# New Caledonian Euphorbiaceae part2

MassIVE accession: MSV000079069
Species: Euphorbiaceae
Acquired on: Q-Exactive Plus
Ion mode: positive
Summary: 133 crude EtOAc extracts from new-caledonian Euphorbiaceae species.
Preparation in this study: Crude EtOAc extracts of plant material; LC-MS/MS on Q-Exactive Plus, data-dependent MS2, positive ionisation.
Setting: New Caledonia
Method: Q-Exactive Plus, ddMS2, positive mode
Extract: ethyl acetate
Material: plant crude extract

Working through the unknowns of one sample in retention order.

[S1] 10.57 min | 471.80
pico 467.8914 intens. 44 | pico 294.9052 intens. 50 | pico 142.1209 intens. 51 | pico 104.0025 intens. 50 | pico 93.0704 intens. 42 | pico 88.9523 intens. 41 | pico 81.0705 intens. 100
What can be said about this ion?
Likely inorganic or metal-containing ion. A better scan would help confirm this.

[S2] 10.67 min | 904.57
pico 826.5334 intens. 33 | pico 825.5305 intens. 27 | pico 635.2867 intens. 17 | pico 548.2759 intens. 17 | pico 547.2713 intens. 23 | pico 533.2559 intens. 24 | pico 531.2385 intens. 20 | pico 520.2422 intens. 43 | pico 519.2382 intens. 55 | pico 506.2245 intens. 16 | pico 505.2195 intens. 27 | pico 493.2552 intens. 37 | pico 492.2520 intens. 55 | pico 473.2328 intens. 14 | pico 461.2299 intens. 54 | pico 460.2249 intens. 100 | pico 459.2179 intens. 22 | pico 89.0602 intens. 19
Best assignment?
Likely formula C55H74N4O7 ([M+H]+, ion C55H75N4O7+). The selected precursor is its M+1 isotope peak.

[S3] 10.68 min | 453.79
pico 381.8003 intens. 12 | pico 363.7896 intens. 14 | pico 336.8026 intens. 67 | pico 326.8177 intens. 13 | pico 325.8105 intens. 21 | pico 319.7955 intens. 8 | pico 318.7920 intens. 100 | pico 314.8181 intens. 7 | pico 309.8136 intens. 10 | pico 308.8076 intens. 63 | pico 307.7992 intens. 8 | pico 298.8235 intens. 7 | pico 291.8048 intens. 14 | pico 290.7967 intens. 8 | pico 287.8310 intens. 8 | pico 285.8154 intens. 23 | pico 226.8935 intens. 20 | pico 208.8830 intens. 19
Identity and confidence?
Likely inorganic or metal-containing ion.

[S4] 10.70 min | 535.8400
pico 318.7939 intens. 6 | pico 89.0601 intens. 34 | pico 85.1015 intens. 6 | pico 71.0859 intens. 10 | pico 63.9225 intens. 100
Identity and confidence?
Likely inorganic or metal-containing ion. A better scan would help confirm this.

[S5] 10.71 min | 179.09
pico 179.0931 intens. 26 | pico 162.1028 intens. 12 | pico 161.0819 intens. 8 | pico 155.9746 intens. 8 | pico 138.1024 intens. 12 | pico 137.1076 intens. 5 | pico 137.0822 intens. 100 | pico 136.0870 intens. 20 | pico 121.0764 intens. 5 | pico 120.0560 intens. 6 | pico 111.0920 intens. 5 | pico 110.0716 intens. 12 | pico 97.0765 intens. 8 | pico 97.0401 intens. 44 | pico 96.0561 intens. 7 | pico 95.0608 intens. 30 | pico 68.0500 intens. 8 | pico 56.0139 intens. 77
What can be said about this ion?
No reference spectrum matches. Formula: undetermined. Fragments with one fitting formula: 137.0822 C6H9N4+, 110.0716 C5H8N3+, 97.0765 C5H9N2+, 97.0401 C4H5N2O+, 96.0561 C4H6N3+, 95.0608 C5H7N2+, 68.0500 C4H6N+.

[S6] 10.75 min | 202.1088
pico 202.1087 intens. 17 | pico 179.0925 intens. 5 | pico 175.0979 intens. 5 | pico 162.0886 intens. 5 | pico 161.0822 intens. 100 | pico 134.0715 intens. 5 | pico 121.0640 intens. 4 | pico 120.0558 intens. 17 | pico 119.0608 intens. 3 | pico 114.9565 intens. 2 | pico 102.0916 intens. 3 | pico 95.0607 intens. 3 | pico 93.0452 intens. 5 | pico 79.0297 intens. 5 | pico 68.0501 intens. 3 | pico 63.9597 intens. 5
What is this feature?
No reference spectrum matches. Formula: undetermined. Fragments with one fitting formula: 161.0822 C8H9N4+, 120.0558 C6H6N3+, 93.0452 C5H5N2+.

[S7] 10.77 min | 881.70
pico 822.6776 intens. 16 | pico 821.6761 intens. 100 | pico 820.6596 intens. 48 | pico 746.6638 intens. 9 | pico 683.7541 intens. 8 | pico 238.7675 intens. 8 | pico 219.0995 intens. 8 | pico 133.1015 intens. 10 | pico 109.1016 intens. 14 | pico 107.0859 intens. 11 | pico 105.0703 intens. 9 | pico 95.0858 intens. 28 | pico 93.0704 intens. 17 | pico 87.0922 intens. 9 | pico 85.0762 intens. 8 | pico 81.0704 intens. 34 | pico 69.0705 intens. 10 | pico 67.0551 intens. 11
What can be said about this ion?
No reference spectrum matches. Formula: undetermined. Fragments with one fitting formula: 109.1016 C8H13+, 107.0859 C8H11+, 105.0703 C8H9+, 95.0858 C7H11+, 93.0704 C7H9+, 87.0922 C4H11N2+, 85.0762 C4H9N2+, 81.0704 C6H9+, 69.0705 C5H9+.

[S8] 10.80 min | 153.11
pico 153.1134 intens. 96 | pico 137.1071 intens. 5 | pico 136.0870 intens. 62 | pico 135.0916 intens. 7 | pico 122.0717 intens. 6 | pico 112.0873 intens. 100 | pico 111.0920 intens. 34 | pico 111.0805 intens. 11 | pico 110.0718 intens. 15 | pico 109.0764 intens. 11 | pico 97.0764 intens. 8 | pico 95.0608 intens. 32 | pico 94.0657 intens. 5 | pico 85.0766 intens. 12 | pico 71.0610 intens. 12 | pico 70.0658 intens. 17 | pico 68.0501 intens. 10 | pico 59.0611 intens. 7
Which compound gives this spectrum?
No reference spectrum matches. Formula: undetermined. Fragments with one fitting formula: 85.0766 C4H9N2+, 71.0610 C3H7N2+, 70.0658 C4H8N+. Possible markers: 70.0658 (proline immonium).

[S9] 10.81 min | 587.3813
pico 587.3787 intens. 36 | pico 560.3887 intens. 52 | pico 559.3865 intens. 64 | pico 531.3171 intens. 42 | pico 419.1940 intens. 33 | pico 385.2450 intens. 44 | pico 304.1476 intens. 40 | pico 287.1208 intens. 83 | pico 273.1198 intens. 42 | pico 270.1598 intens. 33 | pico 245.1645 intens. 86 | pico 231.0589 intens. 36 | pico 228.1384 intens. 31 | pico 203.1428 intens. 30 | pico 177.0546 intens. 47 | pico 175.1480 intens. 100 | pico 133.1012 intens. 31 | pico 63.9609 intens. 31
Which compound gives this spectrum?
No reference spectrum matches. Formula: undetermined.

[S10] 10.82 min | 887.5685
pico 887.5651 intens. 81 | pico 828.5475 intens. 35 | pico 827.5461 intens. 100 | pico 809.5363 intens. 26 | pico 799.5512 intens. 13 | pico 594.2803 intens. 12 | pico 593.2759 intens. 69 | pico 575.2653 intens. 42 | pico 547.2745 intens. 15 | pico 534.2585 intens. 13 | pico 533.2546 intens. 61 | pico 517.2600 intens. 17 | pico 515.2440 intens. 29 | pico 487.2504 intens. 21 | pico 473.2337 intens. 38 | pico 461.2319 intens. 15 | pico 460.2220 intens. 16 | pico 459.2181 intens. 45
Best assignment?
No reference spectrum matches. Formula: undetermined.

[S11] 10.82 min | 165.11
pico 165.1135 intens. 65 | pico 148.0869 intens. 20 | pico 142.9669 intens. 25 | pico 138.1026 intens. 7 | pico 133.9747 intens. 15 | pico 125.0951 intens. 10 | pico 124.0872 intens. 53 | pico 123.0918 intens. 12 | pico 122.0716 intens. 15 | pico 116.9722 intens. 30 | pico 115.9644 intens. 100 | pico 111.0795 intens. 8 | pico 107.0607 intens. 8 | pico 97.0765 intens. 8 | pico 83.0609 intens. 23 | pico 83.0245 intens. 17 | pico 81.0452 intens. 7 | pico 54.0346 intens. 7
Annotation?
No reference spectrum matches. Formula: undetermined. Fragments with one fitting formula: 97.0765 C5H9N2+, 83.0609 C4H7N2+.

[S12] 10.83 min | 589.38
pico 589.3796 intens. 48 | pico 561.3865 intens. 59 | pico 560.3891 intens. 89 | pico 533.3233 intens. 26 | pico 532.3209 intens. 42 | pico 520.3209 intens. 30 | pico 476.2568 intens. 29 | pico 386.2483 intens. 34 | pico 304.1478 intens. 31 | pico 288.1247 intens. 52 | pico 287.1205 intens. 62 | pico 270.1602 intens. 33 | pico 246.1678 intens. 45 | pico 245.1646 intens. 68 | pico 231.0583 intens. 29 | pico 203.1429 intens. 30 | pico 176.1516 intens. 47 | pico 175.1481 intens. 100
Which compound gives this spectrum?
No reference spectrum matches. Formula: undetermined.

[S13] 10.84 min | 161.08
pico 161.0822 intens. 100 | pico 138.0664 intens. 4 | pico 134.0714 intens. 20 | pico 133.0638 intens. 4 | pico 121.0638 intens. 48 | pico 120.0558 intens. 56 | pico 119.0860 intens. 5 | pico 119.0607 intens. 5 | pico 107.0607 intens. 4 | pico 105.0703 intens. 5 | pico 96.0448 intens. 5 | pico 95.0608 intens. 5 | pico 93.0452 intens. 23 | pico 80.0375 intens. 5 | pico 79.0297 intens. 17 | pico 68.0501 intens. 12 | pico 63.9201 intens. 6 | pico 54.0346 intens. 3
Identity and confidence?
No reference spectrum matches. Formula: undetermined. Fragments with one fitting formula: 107.0607 C6H7N2+, 96.0448 C5H6NO+, 95.0608 C5H7N2+, 93.0452 C5H5N2+, 79.0297 C4H3N2+, 68.0501 C4H6N+.

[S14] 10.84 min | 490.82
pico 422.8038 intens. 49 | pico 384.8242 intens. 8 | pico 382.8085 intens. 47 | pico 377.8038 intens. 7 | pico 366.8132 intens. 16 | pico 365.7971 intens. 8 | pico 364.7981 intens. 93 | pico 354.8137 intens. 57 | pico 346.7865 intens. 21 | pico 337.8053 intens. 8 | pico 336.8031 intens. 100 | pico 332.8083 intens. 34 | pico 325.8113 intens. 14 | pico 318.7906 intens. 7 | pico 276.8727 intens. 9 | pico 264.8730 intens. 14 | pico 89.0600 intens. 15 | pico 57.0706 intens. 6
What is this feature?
Likely inorganic or metal-containing ion.

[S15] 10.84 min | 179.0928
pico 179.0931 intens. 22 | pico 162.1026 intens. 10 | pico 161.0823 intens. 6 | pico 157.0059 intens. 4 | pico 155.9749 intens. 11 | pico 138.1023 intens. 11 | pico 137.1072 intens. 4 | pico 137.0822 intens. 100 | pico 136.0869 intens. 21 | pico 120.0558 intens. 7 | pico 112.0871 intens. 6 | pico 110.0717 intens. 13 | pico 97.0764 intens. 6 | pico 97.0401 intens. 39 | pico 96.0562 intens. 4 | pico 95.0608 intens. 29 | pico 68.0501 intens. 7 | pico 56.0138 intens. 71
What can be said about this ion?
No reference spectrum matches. Formula: undetermined. Fragments with one fitting formula: 161.0823 C8H9N4+, 137.0822 C6H9N4+, 136.0869 C7H10N3+, 120.0558 C6H6N3+, 112.0871 C5H10N3+, 110.0717 C5H8N3+, 97.0764 C5H9N2+, 97.0401 C4H5N2O+, 95.0608 C5H7N2+, 68.0501 C4H6N+.
